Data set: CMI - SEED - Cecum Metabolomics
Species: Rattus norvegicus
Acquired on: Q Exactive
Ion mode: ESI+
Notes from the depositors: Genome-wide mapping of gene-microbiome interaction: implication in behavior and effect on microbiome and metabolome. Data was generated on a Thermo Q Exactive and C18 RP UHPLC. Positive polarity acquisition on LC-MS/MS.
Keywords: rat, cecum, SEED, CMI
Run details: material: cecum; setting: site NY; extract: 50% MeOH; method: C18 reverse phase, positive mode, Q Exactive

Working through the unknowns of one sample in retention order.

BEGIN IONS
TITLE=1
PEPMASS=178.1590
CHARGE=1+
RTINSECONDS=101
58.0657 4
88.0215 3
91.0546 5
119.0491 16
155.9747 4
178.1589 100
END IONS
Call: Ion formula probably C12H20N+.

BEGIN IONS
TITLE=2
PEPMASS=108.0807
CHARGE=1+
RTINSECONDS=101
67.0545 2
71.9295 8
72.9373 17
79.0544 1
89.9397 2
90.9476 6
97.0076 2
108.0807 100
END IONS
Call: Ion formula probably C7H10N+.

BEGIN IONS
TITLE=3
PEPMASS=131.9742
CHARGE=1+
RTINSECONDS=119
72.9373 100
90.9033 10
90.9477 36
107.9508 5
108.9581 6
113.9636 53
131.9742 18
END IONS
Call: Reads as inorganic or metal-containing ion.

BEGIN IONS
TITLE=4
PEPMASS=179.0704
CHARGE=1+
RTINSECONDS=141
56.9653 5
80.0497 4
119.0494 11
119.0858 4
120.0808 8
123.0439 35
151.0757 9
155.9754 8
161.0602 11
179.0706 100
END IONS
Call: Precursor loses H2O to 161.0602, CO to 151.0757, C2H4O2 to 119.0494. Tentative formulas, best first: C10H11O3+ 0.93. Top candidate: [M+H]+ of C10H10O3. Assuming C10H11O3+: fragment formulas: 161.0602 C10H9O2+, 151.0757 C9H11O2+, 123.0439 C7H7O2+, 119.0494 C8H7O+.

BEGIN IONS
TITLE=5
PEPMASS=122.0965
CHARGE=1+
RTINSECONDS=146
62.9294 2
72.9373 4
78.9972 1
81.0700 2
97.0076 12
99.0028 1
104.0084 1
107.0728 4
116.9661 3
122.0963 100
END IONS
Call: Ion formula probably C8H12N+. This scan alone may not settle the call.

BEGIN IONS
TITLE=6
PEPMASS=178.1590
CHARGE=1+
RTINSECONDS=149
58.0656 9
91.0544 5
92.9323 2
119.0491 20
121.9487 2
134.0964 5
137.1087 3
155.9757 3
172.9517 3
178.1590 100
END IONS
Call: Ion formula probably C12H20N+.

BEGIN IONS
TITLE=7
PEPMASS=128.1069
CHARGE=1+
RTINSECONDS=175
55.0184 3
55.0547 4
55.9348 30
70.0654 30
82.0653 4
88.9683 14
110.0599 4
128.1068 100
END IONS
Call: Ion formula probably C7H14NO+.

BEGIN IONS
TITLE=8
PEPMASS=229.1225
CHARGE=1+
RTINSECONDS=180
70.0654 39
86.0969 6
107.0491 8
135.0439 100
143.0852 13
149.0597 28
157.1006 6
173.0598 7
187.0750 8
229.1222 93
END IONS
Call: Low-mass fragments fit 157.1006 C12H13+, 143.0852 C11H11+, 107.0491 C7H7O+, 86.0969 C5H12N+, 70.0654 C4H8N+.

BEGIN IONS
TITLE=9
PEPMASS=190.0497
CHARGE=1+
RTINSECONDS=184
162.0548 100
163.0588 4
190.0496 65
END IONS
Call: Tentatively Kynurenic acid, O=C(O)c1cc(=O)c2ccccc2[nH]1 (C10H7NO3, [M+H]+). Class: Quinolines and derivatives.
Chance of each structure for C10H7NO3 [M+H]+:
Kynurenic acid, O=C(O)c1cc(=O)c2ccccc2[nH]1 0.52
8-hydroxy-2-quinolinecarboxylic acid, O=C(O)c1ccc2cccc(O)c2n1 0.07
other 0.41
Peak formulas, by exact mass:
190.0496 C10H8NO3+ (precursor)
162.0548 C9H8NO2+

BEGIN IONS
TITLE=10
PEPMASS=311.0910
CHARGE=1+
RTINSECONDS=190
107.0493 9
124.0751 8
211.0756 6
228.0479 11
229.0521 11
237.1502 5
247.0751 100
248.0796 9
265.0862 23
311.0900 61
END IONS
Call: Likely formula C18H14O5 ([M+H]+, ion C18H15O5+).
Peak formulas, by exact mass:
311.0900 C18H15O5+ (precursor)
265.0862 C17H13O3+
247.0751 C17H11O2+
211.0756 C14H11O2+
107.0493 C7H7O+

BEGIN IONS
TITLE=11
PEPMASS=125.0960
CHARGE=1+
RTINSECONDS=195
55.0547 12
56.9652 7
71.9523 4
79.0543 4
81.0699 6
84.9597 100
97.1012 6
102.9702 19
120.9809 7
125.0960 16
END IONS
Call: Likely formula C8H12O ([M+H]+, ion C8H13O+). Some main peaks are unassigned, so the spectrum may be mixed.

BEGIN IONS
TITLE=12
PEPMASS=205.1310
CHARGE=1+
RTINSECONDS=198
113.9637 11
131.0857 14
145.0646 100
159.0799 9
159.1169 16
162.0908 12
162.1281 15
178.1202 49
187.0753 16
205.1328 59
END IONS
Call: Ion formula probably C10H18N2NaO+. This scan alone may not settle the call.

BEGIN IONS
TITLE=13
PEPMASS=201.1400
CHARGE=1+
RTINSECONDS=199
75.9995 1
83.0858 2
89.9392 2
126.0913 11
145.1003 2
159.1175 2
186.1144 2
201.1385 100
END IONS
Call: Low-mass fragments fit 83.0858 C6H11+.

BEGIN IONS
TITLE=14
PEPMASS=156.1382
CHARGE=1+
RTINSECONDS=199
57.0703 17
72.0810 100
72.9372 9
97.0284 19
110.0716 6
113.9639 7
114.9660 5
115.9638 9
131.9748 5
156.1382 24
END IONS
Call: Likely formula C9H17NO ([M+H]+, ion C9H18NO+).
Peak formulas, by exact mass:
156.1382 C9H18NO+ (precursor)
72.0810 C4H10N+
57.0703 C4H9+

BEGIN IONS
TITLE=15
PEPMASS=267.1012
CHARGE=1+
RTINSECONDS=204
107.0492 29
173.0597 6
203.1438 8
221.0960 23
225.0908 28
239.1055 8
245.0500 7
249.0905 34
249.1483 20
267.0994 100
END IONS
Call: Precursor loses H2O to 249.0905, CO to 239.1055, C2H2O to 225.0908, CH2O2 to 221.0960. Tentative formulas, best first: C17H15O3+ 0.97. Assuming C17H15O3+: peaks explained: 249.0905 C17H13O2+, 225.0908 C15H13O2+, 221.0960 C16H13O+, 173.0597 C11H9O2+, 107.0492 C7H7O+.

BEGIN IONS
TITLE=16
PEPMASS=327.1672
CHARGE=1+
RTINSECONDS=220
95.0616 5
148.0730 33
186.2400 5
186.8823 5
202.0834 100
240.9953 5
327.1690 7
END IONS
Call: Ion formula probably C17H24N2NaO3+.
Peak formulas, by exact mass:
327.1690 C17H24N2NaO3+ (precursor)
202.0834 C10H13NNaO2+
148.0730 C7H11NNaO+

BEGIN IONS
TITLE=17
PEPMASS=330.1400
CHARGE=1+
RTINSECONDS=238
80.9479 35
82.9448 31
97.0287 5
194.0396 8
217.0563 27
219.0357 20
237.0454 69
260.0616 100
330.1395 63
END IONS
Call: Likely formula C6H8N2O3 ([2M+NH4]+, ion C12H20N5O6+). Another ion of the same compound would help confirm this.
Peak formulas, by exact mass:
330.1395 C12H20N5O6+ (precursor)
260.0616 C7H10N5O6+
219.0357 C5H7N4O6+
217.0563 C6H9N4O5+
97.0287 C5H5O2+

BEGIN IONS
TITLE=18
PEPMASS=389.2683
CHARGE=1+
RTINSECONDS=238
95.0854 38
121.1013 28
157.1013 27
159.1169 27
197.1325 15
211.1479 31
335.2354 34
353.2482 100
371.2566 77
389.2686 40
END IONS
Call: Likely CC(CCC(=O)O)C1CCC2C3C(O)C(O)C4CC(O)CCC4(C)C3CC(O)C12C or a close isomer (C24H40O6, [M+H-2H2O]+). Class: Steroids and steroid derivatives.
Chance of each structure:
3beta,7alpha,12alpha-Trihydroxychol-5-en-24-oic Acid, CC(CCC(=O)O)C1CCC2C3C(O)C=C4CC(O)CCC4(C)C3CC(O)C12C as [M+H-H2O]+ 0.11
CC(CCC(=O)O)C1CCC2C3C(O)C(O)C4CC(O)CCC4(C)C3CC(O)C12C as [M+H-2H2O]+ 0.05
CC(CCC(=O)O)C1CCC2C3C(=O)C(O)C4CC(O)CCC4(C)C3CCC12C as [M+H-H2O]+ 0.04
other 0.80
Peak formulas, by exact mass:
389.2686 C24H37O4+ (precursor)
371.2566 C24H35O3+
353.2482 C24H33O2+
211.1479 C16H19+
197.1325 C15H17+
159.1169 C12H15+
157.1013 C12H13+
121.1013 C9H13+
95.0854 C7H11+

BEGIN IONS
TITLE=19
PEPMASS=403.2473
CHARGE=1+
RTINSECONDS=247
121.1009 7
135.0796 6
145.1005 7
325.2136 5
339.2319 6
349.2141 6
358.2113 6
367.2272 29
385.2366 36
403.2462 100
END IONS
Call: Likely Gamabufotalin, CC12CCC(O)CC1CCC1C2C(O)CC2(C)C(c3ccc(=O)oc3)CCC12O or a close isomer (C24H34O5, [M+H]+). Class: Steroids and steroid derivatives.
Chance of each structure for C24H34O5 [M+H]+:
Gamabufotalin, CC12CCC(O)CC1CCC1C2C(O)CC2(C)C(c3ccc(=O)oc3)CCC12O 0.25
Telocinobufagin, CC12CCC(O)CC1(O)CCC1C2CCC2(C)C(c3ccc(=O)oc3)CCC12O 0.21
Bufogenin B, CC12CCC(O)CC1CCC1C2CCC2(C)C(c3ccc(=O)oc3)C(O)CC12O 0.08
Dehydrocholic acid, CC(CCC(=O)O)C1CCC2C3C(=O)CC4CC(=O)CCC4(C)C3CC(=O)C12C 0.08
12alpha-hydroxybufalin, CC12CCC(O)CC1CCC1C2CC(O)C2(C)C(c3ccc(=O)oc3)CCC12O 0.06
other 0.32
Peak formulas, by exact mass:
403.2462 C24H35O5+ (precursor)
385.2366 C24H33O4+
367.2272 C24H31O3+
339.2319 C23H31O2+
145.1005 C11H13+
135.0796 C9H11O+
121.1009 C9H13+

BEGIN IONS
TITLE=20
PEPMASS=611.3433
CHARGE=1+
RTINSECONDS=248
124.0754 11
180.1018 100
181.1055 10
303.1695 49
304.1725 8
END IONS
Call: Ion formula probably C33H47N4O7+.
Peak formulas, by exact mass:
303.1695 C17H23N2O3+
180.1018 C10H14NO2+
124.0754 C7H10NO+

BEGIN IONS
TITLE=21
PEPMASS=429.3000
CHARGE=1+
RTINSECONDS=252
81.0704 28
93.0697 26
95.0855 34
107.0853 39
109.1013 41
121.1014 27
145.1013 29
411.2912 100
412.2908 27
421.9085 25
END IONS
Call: The ion is C27H41O4+.
Peak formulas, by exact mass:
145.1013 C11H13+
121.1014 C9H13+
109.1013 C8H13+
107.0853 C8H11+
95.0855 C7H11+
93.0697 C7H9+
81.0704 C6H9+

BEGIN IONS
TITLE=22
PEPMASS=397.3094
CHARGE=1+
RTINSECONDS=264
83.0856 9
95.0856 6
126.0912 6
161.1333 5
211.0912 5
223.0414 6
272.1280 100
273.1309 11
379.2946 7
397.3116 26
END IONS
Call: Ion formula probably C27H41O2+. This scan alone may not settle the call. Some main peaks are unassigned, so the spectrum may be mixed.

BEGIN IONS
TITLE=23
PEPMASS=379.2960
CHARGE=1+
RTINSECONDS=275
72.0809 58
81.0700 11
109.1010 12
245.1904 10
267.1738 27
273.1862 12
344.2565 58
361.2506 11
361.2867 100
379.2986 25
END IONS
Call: Ion formula probably C22H39N2O3+. This scan alone may not settle the call.

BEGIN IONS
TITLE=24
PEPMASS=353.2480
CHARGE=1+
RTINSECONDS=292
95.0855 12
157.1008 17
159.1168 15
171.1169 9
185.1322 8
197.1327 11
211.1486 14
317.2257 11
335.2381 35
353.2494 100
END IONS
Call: The ion is C24H33O2+. Possibly formed in the source.
Peak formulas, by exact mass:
353.2494 C24H33O2+ (precursor)
317.2257 C24H29+
211.1486 C16H19+
197.1327 C15H17+
185.1322 C14H17+
171.1169 C13H15+
159.1168 C12H15+
157.1008 C12H13+
95.0855 C7H11+

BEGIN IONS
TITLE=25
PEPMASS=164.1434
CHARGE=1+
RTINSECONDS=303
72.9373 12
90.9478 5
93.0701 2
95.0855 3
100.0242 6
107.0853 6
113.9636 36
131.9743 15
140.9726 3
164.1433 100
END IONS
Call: Reads as inorganic or metal-containing ion. This scan alone may not settle the call.

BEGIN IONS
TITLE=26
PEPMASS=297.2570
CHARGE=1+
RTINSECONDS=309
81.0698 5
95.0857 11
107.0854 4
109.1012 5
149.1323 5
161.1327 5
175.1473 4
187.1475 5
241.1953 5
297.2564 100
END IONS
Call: Ion formula probably C22H33+.
Peak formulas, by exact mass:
297.2564 C22H33+ (precursor)
241.1953 C18H25+
187.1475 C14H19+
175.1473 C13H19+
161.1327 C12H17+
149.1323 C11H17+
109.1012 C8H13+
107.0854 C8H11+
95.0857 C7H11+
81.0698 C6H9+

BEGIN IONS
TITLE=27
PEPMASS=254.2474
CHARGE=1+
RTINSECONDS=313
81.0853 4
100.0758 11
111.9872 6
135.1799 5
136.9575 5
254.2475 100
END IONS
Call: Ion formula probably C16H32NO+.

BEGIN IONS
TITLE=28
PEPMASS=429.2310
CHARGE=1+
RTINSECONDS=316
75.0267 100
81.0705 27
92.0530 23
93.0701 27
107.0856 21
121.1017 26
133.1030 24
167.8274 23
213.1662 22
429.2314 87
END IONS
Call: Low-mass fragments fit 107.0856 C8H11+, 93.0701 C7H9+.

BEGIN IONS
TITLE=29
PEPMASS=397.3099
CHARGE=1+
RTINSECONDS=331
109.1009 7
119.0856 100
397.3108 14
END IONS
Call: The ion is C27H41O2+. Class: Steroids and steroid derivatives. This scan alone may not settle the call.
Chance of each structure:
CC(CCCC(C)C1CCC2C3=CC=C4CC(O)CCC4(C)C3CCC21C)C(=O)O as [M+H-H2O]+ 0.13
3beta,7alpha-Dihydroxy-5-cholestenoate, CC(CCCC(C)C1CCC2C3C(O)C=C4CC(O)CCC4(C)C3CCC12C)C(=O)O as [M+H-2H2O]+ 0.08
other 0.79
Peak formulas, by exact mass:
397.3108 C27H41O2+ (precursor)
119.0856 C9H11+
109.1009 C8H13+

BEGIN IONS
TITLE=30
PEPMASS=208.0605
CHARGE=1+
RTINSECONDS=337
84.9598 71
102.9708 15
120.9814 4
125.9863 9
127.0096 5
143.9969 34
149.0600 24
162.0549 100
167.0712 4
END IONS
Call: Likely calcium adduct ion: CaC4H14N3O4+.
